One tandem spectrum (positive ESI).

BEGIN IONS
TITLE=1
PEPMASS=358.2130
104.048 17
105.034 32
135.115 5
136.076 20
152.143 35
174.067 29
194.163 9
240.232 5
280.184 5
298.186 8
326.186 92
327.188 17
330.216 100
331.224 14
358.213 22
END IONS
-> Likely formula C20H27N3O3 ([M+H]+, ion C20H28N3O3+). (p = 0.72). Eluted at 5.1 min.
Annotated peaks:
  105.034 C7H5O+
  136.076 C8H10NO+
  152.143 C10H18N+
  174.067 C11H10O2+•
  326.186 C19H24N3O2+ loss of CH4O
  330.216 C19H28N3O2+ loss of CO
  358.213 C20H28N3O3+ precursor

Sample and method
Source given for the study: Marine Sediment
MS platform: impact
Material: marine reef sediment
Method: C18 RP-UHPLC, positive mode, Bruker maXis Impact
Extract: 50% methanol
Dataset: SEED Sediment Samples Dec 2018
